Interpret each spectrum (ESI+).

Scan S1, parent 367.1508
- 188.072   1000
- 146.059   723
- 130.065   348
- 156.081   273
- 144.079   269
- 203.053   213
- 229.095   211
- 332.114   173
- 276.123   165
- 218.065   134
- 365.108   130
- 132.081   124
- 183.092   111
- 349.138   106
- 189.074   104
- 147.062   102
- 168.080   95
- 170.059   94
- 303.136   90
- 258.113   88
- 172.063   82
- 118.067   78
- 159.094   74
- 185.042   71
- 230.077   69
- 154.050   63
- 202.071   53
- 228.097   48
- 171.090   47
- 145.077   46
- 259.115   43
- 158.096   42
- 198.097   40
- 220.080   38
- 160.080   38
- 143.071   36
Likely 1-beta-D-Glucopyranosyl-L-tryptophan, NC(Cc1cn(C2OC(CO)C(O)C(O)C2O)c2ccccc12)C(=O)O (C17H22N2O7, [M+H]+). Likely class: Nucleoside and nucleotide analogues. (p = 0.70). RT 0.9 min.
Peaks:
- 349.138 C17H21N2O6+ (loss of H2O)
- 332.114 C17H18NO6+ (loss of H2O + NH3)
- 276.123 C15H18NO4+ (loss of C2H5NO3)
- 258.113 C15H16NO3+
- 218.065 C8H12NO6+
- 202.071 C8H12NO5+
- 183.092 C12H11N2+
- 170.059 C11H8NO+
- 168.080 C12H10N+
- 158.096 C11H12N+
- 156.081 C11H10N+
- 154.050 C7H8NO3+
- 146.059 C9H8NO+
- 132.081 C9H10N+
- 130.065 C9H8N+ indolylmethyl (quinolinium)
Chance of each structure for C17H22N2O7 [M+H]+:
- 1-beta-D-Glucopyranosyl-L-tryptophan, NC(Cc1cn(C2OC(CO)C(O)C(O)C2O)c2ccccc12)C(=O)O (0.70)
- Tryptophan 2-C-mannoside, NC(Cc1c(C2OC(CO)C(O)C(O)C2O)[nH]c2ccccc12)C(=O)O (0.09)
- other (0.21)

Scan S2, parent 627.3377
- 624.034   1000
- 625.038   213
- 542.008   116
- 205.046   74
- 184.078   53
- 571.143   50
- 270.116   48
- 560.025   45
Ion C30H52NaO12+, likely [M+Na]+ of C30H52O12; structure open. Much of the strong signal is not assigned to this ion. RT 4.2 min.

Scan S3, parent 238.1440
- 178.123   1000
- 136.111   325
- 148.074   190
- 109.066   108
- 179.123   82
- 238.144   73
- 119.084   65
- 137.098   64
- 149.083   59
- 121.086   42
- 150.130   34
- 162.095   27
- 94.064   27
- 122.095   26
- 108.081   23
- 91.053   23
Ion C13H20NO3+, likely [M+H]+ of C13H19NO3; structure open. (p = 0.86). RT 5.4 min.
Peaks:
- 238.144 precursor
- 178.123 C11H16NO+ (loss of C2H4O2)
- 136.111 C9H14N+
- 121.086 C5H13O3+

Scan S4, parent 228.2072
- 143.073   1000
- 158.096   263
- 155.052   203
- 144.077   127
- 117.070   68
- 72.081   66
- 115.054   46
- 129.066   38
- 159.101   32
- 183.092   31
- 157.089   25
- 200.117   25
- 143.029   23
By mass alone: 72.081 C4H10N+. No formula scored well. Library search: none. RT 4.1 min.

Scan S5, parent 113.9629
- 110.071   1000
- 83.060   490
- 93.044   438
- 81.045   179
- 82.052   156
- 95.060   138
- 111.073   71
No formula scored well. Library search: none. RT 0.2 min.

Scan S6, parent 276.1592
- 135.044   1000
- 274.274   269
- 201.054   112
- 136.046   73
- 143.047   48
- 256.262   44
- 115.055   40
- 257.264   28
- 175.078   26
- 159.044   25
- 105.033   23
Tentative composition C16H22NO3+. (p = 0.70). RT 5.8 min.
Peaks:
- 135.044 C8H7O2+

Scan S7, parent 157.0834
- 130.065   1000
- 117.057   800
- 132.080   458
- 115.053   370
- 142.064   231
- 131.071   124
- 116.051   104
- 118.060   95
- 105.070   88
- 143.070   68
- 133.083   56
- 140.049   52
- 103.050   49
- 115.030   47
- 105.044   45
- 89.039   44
No formula scored well. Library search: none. RT 0.9 min.

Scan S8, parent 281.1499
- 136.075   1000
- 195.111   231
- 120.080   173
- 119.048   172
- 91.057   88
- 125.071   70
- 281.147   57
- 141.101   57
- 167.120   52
Ion C14H21N2O4+, likely [M+H]+ of C14H20N2O4; structure open. This scan alone may not settle the call. (p = 0.92). RT 0.7 min.
Peaks:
- 281.147 precursor
- 136.075 C8H10NO+
- 125.071 C6H9N2O+
- 120.080 C8H10N+
Chance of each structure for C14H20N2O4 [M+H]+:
- Val-Tyr, CC(C)C(N)C(=O)NC(Cc1ccc(O)cc1)C(=O)O (0.30)
- CCCC(N)C(=O)NC(Cc1ccc(O)cc1)C(=O)O (0.04)
- other (0.66)

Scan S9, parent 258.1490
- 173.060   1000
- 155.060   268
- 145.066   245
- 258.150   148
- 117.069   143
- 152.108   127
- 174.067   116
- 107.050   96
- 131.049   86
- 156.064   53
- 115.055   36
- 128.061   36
[M+H]+ of C16H19NO2; best candidate, uncertain: Coumaperine, O=C(C=CC=Cc1ccc(O)cc1)N1CCCCC1. (p = 0.51). RT 5.2 min.
Peaks:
- 258.150 precursor
- 174.067 C11H10O2+•
- 173.060 C11H9O2+ (loss of C5H11N)
- 152.108 C9H14NO+
- 131.049 C9H7O+
- 107.050 C7H7O+
Chance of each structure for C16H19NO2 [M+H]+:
- Coumaperine, O=C(C=CC=Cc1ccc(O)cc1)N1CCCCC1 (0.51)
- 5-(3-hydroxyphenyl)-1-piperidin-1-ylpenta-2,4-dien-1-one, O=C(C=CC=Cc1cccc(O)c1)N1CCCCC1 (0.05)
- other (0.44)

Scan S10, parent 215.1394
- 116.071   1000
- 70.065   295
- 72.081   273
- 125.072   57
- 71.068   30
[M+H]+ of C10H18N2O3; probably Valylproline, CC(C)C(N)C(=O)N1CCCC1C(=O)O or a near isomer. Likely class: Carboxylic acids and derivatives. (p = 0.76). RT 0.5 min.
Peaks:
- 116.071 C5H10NO2+ (loss of C5H9NO)
- 72.081 C4H10N+
- 70.065 C4H8N+
Chance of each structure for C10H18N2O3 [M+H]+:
- Valylproline, CC(C)C(N)C(=O)N1CCCC1C(=O)O (0.76)
- other (0.24)

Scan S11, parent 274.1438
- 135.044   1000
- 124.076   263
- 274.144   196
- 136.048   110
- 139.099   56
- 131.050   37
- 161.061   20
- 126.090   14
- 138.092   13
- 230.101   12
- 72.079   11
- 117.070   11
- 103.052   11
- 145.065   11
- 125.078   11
Likely Piperamide-C5:1, O=C(C=CCCc1ccc2c(c1)OCO2)N1CCCC1 (C16H19NO3, [M+H]+). (p = 0.71). RT 5.5 min.
Peaks:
- 274.144 precursor
- 135.044 C8H7O2+ methylenedioxybenzyl or methoxybenzoyl
- 124.076 C7H10NO+
Chance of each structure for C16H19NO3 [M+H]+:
- Piperamide-C5:1, O=C(C=CCCc1ccc2c(c1)OCO2)N1CCCC1 (0.71)
- other (0.29)

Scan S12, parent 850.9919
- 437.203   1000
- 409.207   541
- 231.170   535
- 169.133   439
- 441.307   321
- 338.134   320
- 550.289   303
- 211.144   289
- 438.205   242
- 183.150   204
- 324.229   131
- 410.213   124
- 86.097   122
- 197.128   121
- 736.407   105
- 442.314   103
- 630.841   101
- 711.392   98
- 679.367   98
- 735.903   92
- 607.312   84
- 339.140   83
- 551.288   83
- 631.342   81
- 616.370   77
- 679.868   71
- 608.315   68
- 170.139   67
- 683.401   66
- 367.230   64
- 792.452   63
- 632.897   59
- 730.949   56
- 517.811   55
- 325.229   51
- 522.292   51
By mass alone: 169.133 C9H17N2O+, 86.097 C5H12N+. No formula scored well. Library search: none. RT 5.1 min.

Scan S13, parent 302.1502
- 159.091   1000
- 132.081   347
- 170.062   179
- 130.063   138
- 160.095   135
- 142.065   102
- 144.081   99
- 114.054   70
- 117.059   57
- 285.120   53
[M+H]+ of C16H19N3O3; probably trp-pro, NC(Cc1c[nH]c2ccccc12)C(=O)N1CCCC1C(=O)O or a near isomer. (p = 0.85). RT 3.3 min.
Peaks:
- 159.091 C10H11N2+
- 144.081 C10H10N+
- 142.065 C10H8N+
- 132.081 C9H10N+
- 114.054 C5H8NO2+
Chance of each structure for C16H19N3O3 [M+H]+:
- trp-pro, NC(Cc1c[nH]c2ccccc12)C(=O)N1CCCC1C(=O)O (0.85)
- other (0.15)

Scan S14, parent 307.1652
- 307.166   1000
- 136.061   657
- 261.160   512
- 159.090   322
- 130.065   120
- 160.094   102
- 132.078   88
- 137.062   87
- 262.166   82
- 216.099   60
Precursor loses CH2O2 to 261.160. By mass alone: 136.061 C5H6N5+, 130.065 C9H8N+. Possible markers: 136.061 (protonated adenine), 130.065 (indole methylene). No formula scored well. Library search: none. RT 0.8 min.

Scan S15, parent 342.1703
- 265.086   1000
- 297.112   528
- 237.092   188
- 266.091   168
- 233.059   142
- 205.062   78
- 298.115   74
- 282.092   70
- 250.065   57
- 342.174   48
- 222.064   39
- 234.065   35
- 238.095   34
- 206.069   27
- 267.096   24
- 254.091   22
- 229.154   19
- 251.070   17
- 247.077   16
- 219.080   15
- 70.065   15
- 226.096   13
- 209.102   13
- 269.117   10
Ion formula C20H24NO4+; adduct and structure open. This scan alone may not settle the call. (p = 0.98). RT 3.5 min.
Peaks:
- 342.174 precursor
- 297.112 C18H17O4+ (loss of C2H7N)
- 265.086 C17H13O3+ (loss of C3H11NO)
Chance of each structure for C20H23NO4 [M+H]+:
- Magnoflorine, COc1cc2c3c(c1[O-])-c1c(ccc(OC)c1O)CC3[N+](C)(C)CC2 (0.30)
- other (0.70)

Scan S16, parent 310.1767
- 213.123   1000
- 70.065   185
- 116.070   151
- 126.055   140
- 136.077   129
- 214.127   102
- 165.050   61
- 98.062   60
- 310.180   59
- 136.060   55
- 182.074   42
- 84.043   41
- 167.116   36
[M+H]+ of C15H23N3O4; probably Pro-Pro-Pro, O=C(O)C1CCCN1C(=O)C1CCCN1C(=O)C1CCCN1 or a near isomer. (p = 0.75). RT 0.5 min.
Peaks:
- 213.123 C10H17N2O3+ (loss of C5H7NO)
- 136.060 C4H10NO4+
- 126.055 C6H8NO2+
- 116.070 C5H10NO2+
- 70.065 C4H8N+
Chance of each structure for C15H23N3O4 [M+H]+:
- Pro-Pro-Pro, O=C(O)C1CCCN1C(=O)C1CCCN1C(=O)C1CCCN1 (0.75)
- other (0.25)

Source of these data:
Source given for the study: food metagenome
MS platform: maXis
Preparation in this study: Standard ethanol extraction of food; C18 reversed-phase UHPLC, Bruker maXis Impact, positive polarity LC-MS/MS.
This injection: material: Cashew_nuts_roasted_without_salt; method: C18 RP-UHPLC, maXis Impact, positive LC-MS/MS; extract: ethanol
Project: GFOP - Food - Plate13 complex
Tags: Global FoodOmics, GFOP, food, complex foods, metabolome, microbiome
